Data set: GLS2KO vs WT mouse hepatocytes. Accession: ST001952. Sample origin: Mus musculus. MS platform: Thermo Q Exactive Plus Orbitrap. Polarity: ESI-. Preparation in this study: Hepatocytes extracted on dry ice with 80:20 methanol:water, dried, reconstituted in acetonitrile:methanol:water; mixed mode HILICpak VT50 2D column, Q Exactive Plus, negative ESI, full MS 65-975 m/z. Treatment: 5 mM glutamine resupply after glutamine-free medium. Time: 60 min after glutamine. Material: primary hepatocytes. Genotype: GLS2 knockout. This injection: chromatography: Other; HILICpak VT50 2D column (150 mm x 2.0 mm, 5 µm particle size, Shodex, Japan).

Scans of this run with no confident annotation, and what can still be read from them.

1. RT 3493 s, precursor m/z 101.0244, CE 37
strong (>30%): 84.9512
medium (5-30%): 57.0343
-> Ion C4H5O3-, likely [M-H]- of C4H6O3; structure open. The spectrum may be mixed.

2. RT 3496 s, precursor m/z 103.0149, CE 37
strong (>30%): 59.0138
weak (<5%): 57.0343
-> Ion C2H3N2O3-, likely [M-H]- of C2H4N2O3; structure open. The spectrum may be mixed.

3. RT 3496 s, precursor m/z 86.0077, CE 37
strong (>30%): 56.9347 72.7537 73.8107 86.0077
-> Composition C2HN2O2-; not identified further. What was isolated is the M+1 isotope of that ion.

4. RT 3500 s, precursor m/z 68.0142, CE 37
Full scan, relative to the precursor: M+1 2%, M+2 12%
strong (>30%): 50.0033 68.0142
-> Tentative composition C3H2NO-. Another ion of the same compound would help confirm this.
Assigned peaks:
50.0033 = C3N- (H2O lost)
68.0142 = C3H2NO- precursor

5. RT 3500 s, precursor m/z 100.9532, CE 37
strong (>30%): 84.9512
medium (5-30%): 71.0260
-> Reads as inorganic or metal-containing ion. The spectrum may be mixed.

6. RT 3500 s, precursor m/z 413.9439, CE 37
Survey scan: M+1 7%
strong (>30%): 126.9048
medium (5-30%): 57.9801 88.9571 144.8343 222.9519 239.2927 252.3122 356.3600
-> Reads as inorganic or metal-containing ion.

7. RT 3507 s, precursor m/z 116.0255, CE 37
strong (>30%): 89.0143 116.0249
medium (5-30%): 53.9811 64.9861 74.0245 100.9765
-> Ion C6H2N3-, likely [M-H]- of C6H3N3; structure open. The spectrum may be mixed.

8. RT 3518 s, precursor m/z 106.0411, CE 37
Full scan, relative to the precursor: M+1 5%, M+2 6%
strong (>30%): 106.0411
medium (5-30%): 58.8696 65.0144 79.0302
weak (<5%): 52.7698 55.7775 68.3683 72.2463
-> Composition C5H4N3-; not identified further.

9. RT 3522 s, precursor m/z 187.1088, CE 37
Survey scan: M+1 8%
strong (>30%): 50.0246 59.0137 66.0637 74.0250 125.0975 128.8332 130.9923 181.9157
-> Ion C8H15N2O3-, likely [M-H]- of C8H16N2O3; structure open.

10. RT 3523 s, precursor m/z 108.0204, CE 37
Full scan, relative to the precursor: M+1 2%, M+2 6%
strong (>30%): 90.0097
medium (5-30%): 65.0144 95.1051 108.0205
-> Ion C4H2N3O-, likely [M-H]- of C4H3N3O; structure open.
Possible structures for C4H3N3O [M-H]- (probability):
4-aminopyrimidin-2-one, NC1=NC(=O)N=C=C1, p=8%
2-isocyanato-1H-imidazole, O=C=Nc1ncc[nH]1, p=5%
4-isocyanato-1H-pyrazole, O=C=Nc1cn[nH]c1, p=4%
not listed, p=83%
Assigned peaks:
65.0144 = C3HN2- (HNCO lost)
90.0097 = C4N3- (H2O lost)
108.0205 = C4H2N3O- precursor

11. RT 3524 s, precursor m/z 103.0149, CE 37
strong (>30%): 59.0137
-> Ion C2H3N2O3-, likely [M-H]- of C2H4N2O3; structure open. The spectrum may be mixed.

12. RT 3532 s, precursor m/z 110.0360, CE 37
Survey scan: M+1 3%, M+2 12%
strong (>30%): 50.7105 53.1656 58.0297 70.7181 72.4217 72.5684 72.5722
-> Composition C4H4N3O-; not identified further. Another ion of the same compound would help confirm this. Some main peaks are unassigned, so the spectrum may be mixed.

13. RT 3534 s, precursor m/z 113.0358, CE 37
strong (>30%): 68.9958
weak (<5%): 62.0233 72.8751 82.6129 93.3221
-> Ion C4H5N2O2-, likely [M-H]- of C4H6N2O2; structure open. Some main peaks are unassigned, so the spectrum may be mixed. The spectrum may be mixed.

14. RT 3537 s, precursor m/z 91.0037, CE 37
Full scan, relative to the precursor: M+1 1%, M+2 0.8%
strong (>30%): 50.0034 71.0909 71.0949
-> Tentative composition C2H3O4-.

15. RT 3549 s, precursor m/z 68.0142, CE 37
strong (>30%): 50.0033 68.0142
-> Ion C3H2NO-, likely [M-H]- of C3H3NO; structure open.
Assigned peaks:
50.0033 = C3N- (H2O lost)
68.0142 = C3H2NO- precursor

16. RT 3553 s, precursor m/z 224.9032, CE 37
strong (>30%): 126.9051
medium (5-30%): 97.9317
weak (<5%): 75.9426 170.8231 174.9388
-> Reads as inorganic or metal-containing ion.

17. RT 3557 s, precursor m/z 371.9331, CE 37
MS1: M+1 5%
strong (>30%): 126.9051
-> Reads as inorganic or metal-containing ion.

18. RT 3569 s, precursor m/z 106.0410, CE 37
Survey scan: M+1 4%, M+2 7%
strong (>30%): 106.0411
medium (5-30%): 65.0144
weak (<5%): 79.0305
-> Composition C5H4N3-; not identified further.
Assigned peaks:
65.0144 = C3HN2- (C2H3N lost)
79.0305 = C4H3N2- (HCN lost)
106.0411 = C5H4N3- precursor

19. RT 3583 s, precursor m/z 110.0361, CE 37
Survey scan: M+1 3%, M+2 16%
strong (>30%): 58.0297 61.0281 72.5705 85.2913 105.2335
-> Composition C4H4N3O-; not identified further. Another ion of the same compound would help confirm this. Some main peaks are unassigned, so the spectrum may be mixed.

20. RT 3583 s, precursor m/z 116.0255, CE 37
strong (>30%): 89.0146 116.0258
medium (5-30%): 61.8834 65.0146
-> Ion C6H2N3-, likely [M-H]- of C6H3N3; structure open. The spectrum may be mixed.
Possible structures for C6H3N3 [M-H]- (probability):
prop-1-ene-1,1,3-tricarbonitrile, N#CCC=C(C#N)C#N, p=6%
1H-pyrrole-3,4-dicarbonitrile, N#Cc1c[nH]cc1C#N, p=3%
1H-pyrrole-2,3-dicarbonitrile, N#Cc1cc[nH]c1C#N, p=3%
not listed, p=88%

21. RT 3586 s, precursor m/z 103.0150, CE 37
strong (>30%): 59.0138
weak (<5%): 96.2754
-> Tentative composition C2H3N2O3-. Another ion of the same compound would help confirm this. The spectrum may be mixed.

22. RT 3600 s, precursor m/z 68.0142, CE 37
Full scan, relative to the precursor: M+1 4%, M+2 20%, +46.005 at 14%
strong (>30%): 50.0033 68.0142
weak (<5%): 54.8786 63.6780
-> Ion C3H2NO-, likely [M-H]- of C3H3NO; structure open.
Assigned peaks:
50.0033 = C3N- (H2O lost)
68.0142 = C3H2NO- precursor

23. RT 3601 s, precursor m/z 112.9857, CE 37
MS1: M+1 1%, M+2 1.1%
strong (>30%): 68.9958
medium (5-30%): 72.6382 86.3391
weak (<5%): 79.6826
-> Ion C2F3O2-, likely [M-H]- of C2HF3O2; structure open. Class: Carboxylic acids and derivatives. This scan alone may not settle the call.
Possible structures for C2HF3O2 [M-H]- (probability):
Trifluoroacetic acid, O=C(O)C(F)(F)F, p=43%
2,2-difluoro-2-hydroxyacetyl fluoride, O=C(F)C(O)(F)F, p=9%
3,3,4-trifluorodioxetane, FC1OOC1(F)F, p=3%
not listed, p=45%
Assigned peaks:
68.9958 = CF3- (CO2 lost)
